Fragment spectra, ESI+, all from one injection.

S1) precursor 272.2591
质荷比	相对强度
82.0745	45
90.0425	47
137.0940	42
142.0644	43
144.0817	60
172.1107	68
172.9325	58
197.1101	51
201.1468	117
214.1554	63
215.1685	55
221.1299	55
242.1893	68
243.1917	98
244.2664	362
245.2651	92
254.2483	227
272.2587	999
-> Tentative composition C16H34NO2+. Observed at 7.8 min.

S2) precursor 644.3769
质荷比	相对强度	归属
122.0603	348	C7H8NO+
140.0708	143	C7H10NO2+
170.0834	134
188.0900	285
206.1079	158
319.2266	87	C20H31O3+
341.2064	96
341.3046	839	C21H41O3+
342.3088	223
360.0984	87
555.2863	96
560.3333	326	C28H51NO8P+ (CH8O4 lost)
572.3516	85
586.2435	94
608.3419	107
626.3696	210
627.3795	89
644.3788	999	C29H59NO12P+ precursor
-> Tentative composition C29H59NO12P+. Confidence 0.64. Observed at 7.8 min.
Possible structures for C29H58NO12P [M+H]+ (probability): 0.34 CCCCCCCCCCCCCCCCCC(=O)OCC(O)COP(=O)(O)OCCNCC1(O)OCC(O)C(O)C1O | 0.16 CCCCCCCCCCCCCCCCCC(=O)OC(CO)COP(=O)(O)OCCNCC1(O)OCC(O)C(O)C1O | 0.50 other

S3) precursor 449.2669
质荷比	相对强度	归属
81.0686	62
95.0861	70	C7H11+
109.1029	48
112.9995	269	CH6O4P+
169.0260	892	C4H10O5P+
187.0363	158	C4H12O6P+
245.2291	41
263.2401	152
337.2739	999	C21H37O3+
338.2769	141
431.2554	310	C22H40O6P+ (H2O lost)
-> Tentatively CCCCCC=CCC=CCCCCCCCC(=O)OCC(O)COP(=O)(O)OC or a related isomer (C22H41O7P, [M+H]+). Confidence 0.52. Observed at 7.8 min.
Possible structures for C22H41O7P [M+H]+ (probability): 0.35 CCCCCC=CCC=CCCCCCCCC(=O)OCC(O)COP(=O)(O)OC | 0.04 CCCCCC=CCC=CCCCCCCCC(=O)OC(CO)COP(=O)(O)OC (in silico) | 0.61 other

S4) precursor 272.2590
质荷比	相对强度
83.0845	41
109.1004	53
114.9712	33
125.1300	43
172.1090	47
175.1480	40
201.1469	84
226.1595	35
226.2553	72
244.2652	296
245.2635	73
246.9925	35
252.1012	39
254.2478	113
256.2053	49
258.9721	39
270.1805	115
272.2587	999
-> Tentative composition C16H34NO2+. Observed at 7.8 min.

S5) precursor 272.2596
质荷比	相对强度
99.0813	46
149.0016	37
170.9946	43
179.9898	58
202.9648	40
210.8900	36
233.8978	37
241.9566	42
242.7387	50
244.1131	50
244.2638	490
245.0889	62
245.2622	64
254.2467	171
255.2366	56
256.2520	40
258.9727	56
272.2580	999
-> Ion formula C16H34NO2+; adduct and structure open. A better scan would help confirm this. Observed at 7.8 min.

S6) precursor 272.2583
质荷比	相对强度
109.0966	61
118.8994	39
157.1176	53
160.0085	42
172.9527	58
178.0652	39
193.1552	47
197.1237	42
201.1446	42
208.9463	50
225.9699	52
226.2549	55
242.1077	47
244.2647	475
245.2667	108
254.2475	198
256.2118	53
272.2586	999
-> Ion formula C16H34NO2+; adduct and structure open. Observed at 7.9 min.

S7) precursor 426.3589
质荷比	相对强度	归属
85.0280	256	C4H5O2+
86.0307	18
95.0875	19
118.9183	15
124.0320	13
144.1010	34	C7H14NO2+
163.1449	19
265.2464	18
283.1888	14
325.2303	14
339.2262	21
343.0151	15
367.2793	22
375.2428	17
385.2383	31
403.2521	17
404.7557	15
426.3594	999	C25H48NO4+ precursor
-> Tentative composition C25H48NO4+. Class: Fatty Acyls. Confidence 0.86. Observed at 7.9 min.

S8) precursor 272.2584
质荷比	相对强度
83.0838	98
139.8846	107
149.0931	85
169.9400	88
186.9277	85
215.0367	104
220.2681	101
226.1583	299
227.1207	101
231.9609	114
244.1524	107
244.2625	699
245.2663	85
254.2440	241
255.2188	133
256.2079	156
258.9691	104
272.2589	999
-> Ion formula C16H34NO2+; adduct and structure open. Observed at 7.9 min.

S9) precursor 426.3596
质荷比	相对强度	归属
83.0831	7
85.0284	158	C4H5O2+
96.9574	8
144.1041	20
149.1295	7
177.1653	8
185.0841	8
237.1202	7
247.2452	8
265.2535	11
283.1914	14
367.2832	20	C22H39O4+ (C3H9N lost)
368.2954	7
416.3666	7
426.3590	999	C25H48NO4+ precursor
-> Ion formula C25H48NO4+; adduct and structure open. A better scan would help confirm this. Confidence 0.96. Observed at 7.9 min.

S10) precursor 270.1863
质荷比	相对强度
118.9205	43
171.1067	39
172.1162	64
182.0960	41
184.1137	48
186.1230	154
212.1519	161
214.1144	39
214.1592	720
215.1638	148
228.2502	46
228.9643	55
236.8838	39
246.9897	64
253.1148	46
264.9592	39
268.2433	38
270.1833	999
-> Tentative formulas, best first: C18H24NO+ (score 0.08, explains 20%). Observed at 7.9 min.

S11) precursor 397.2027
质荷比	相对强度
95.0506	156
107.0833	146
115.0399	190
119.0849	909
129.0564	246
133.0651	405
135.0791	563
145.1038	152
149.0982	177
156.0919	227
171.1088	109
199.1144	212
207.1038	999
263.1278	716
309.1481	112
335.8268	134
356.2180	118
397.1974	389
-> Tentative composition C24H29O5+. A better scan would help confirm this. Observed at 7.9 min.

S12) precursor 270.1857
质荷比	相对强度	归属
151.8874	18
172.1159	32
186.1243	27
212.1415	45
214.1595	409	C15H20N+ (C3H4O lost)
215.1648	77
228.2289	24
270.1852	999	C18H24NO+ precursor
-> Ion formula C18H24NO+; adduct and structure open. A better scan would help confirm this. Confidence 0.92. Observed at 7.9 min.

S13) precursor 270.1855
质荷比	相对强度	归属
172.1145	114
184.1096	24
186.1280	29	C13H16N+ (C5H8O lost)
212.1435	78	C15H18N+ (C3H6O lost)
214.1584	521	C15H20N+ (C3H4O lost)
215.1633	98
270.1858	999	C18H24NO+ precursor
-> Ion formula C18H24NO+; adduct and structure open. A better scan would help confirm this. Confidence 0.92. Observed at 8.0 min.

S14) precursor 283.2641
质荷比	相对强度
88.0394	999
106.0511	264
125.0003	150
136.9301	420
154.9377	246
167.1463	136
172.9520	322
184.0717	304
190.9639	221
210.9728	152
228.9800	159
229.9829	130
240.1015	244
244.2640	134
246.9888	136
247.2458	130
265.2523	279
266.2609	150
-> Mass differences fit H2O to 265.2523. Observed at 8.0 min.

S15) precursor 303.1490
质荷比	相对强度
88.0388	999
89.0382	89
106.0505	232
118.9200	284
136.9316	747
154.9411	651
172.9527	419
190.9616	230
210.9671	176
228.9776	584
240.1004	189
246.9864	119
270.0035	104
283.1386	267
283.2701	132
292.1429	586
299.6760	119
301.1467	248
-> Fragments with one fitting formula: 89.0382 C7H5+, 88.0388 C3H6NO2+. Observed at 8.0 min.

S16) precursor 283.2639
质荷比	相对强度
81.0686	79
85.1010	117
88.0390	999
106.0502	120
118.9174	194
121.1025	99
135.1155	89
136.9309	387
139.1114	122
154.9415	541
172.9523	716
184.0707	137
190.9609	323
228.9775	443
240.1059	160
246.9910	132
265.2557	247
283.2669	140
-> Tentative composition C18H35O2+. A better scan would help confirm this. Some main peaks are unassigned, so the spectrum may be mixed. Observed at 8.0 min.

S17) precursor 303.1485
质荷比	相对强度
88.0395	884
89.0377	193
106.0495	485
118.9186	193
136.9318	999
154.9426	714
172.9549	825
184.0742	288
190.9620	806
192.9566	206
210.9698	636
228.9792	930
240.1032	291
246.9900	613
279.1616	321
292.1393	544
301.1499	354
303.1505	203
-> Fragments with one fitting formula: 106.0495 C3H8NO3+, 88.0395 C3H6NO2+. Observed at 8.0 min.

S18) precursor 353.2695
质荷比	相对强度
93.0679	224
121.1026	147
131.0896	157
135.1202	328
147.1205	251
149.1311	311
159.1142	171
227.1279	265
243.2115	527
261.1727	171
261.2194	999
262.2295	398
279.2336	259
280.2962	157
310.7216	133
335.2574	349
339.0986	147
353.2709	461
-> Ion formula C21H37O4+; adduct and structure open. Observed at 8.1 min.

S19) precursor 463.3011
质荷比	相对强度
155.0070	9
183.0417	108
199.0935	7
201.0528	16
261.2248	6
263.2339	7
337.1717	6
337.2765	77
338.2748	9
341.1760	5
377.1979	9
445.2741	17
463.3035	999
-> Tentative composition C23H45NO6P+. The selected precursor is its M+1 isotope peak. Confidence 0.62. Observed at 8.1 min.

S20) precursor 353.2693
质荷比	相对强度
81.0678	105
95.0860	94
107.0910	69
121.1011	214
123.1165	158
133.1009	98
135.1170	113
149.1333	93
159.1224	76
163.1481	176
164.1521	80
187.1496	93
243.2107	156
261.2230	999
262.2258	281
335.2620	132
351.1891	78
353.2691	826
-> Ion formula C21H37O4+; adduct and structure open. Observed at 8.2 min.

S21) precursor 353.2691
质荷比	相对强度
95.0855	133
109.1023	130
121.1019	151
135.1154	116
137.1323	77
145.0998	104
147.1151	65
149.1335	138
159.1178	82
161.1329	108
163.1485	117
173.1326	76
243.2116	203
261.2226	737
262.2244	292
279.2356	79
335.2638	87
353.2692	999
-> Ion formula C21H37O4+; adduct and structure open. A better scan would help confirm this. Observed at 8.2 min.

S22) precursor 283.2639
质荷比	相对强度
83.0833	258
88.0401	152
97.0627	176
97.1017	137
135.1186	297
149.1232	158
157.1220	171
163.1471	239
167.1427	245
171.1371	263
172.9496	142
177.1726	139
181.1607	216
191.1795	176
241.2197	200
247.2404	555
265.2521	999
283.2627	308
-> Probably FA 18:1, C18H34O2, as [M+H]+. Observed at 8.2 min.

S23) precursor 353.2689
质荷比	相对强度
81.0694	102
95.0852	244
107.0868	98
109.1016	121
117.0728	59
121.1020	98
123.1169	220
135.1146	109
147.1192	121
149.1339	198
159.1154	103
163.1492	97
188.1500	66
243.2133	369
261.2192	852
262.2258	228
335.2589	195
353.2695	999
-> Ion formula C21H37O4+; adduct and structure open. A better scan would help confirm this. Observed at 8.3 min.

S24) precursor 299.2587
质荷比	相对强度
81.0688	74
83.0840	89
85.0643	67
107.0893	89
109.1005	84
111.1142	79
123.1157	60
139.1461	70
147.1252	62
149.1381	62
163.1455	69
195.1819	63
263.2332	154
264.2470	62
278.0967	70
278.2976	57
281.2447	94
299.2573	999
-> Tentative composition C18H35O3+. Observed at 8.3 min.

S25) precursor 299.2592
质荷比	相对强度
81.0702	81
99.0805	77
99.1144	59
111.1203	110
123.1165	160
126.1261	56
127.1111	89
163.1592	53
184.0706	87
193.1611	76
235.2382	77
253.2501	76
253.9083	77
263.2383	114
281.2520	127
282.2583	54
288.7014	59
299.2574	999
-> Mass differences fit 2 H2O to 263.2383. Fragments with one fitting formula: 123.1165 C9H15+, 99.0805 C6H11O+, 81.0702 C6H9+. Observed at 8.3 min.

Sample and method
Sample origin: Mus musculus
MS platform: Bruker impact HD (Q-TOF)
Preparation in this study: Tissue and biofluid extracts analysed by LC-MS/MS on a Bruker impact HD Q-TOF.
Sample: treatment: saline (vehicle control); time: embryonic day 17.5; material: maternal small intestine
Project: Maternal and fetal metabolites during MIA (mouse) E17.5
